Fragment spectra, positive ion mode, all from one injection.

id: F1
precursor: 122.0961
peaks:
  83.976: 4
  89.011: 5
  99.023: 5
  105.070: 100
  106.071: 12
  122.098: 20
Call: Ion formula C8H12N+; adduct and structure open. Class: Benzene and substituted derivatives. This scan alone may not settle the call. Eluted at 12.8 min.
Peaks:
- m/z 105.070 C8H9+ loss of NH3

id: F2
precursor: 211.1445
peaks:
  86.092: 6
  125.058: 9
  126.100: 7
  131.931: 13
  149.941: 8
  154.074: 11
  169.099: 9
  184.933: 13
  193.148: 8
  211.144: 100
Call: Ion formula probably C11H19N2O2+. Eluted at 12.5 min.

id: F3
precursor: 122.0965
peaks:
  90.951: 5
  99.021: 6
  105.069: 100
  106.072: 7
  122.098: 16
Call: Ion formula C8H12N+; adduct and structure open. Class: Benzene and substituted derivatives. This scan alone may not settle the call. Eluted at 12.5 min.
Peaks:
- m/z 105.069 C8H9+ loss of NH3

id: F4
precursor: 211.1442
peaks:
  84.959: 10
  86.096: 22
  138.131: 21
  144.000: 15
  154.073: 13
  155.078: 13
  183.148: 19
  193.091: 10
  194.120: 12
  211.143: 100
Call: [M+H]+ of C11H18N2O2; a weak lead is Cyclo(proline-leucine), CC(C)CC1NC(=O)C2CCCN2C1=O or something close to it. Eluted at 13.0 min.

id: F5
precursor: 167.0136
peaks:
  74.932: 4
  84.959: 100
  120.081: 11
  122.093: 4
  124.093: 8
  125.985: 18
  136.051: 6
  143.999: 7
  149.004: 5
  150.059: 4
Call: Reads as calcium adduct ion (CaC5H7N2O2+). This scan alone may not settle the call. Eluted at 12.7 min.

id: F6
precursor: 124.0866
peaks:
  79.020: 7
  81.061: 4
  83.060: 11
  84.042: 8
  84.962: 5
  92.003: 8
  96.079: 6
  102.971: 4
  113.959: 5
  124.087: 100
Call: Ion formula probably C6H10N3+. This scan alone may not settle the call. Eluted at 12.7 min.

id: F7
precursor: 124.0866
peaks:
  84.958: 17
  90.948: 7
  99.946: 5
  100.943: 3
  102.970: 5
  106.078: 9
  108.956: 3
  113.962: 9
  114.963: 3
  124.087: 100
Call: C6H10N3+; most likely C6H9N3 as [M+H]+. No structure assigned. Eluted at 12.6 min.

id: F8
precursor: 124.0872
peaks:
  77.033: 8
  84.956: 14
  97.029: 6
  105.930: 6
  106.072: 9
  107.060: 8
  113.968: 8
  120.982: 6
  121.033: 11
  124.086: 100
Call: C6H10N3+; most likely C6H9N3 as [M+H]+. No structure assigned. Eluted at 12.6 min.

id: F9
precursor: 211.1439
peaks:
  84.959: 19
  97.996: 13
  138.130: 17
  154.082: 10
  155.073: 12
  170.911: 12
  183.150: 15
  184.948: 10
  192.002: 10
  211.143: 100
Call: Ion formula probably C11H19N2O2+. This scan alone may not settle the call. Eluted at 12.5 min.

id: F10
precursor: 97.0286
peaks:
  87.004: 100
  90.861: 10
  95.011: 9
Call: C5H5O2+; most likely C5H4O2 as [M+H]+. No structure assigned. Some main peaks are unassigned, so the spectrum may be mixed. Eluted at 12.5 min.

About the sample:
Acquired on: maXis 4G
Run type: blank
Method: direct injection, maXis 4G
Project: AMG Bloom Attack untreated supernatant
Accession: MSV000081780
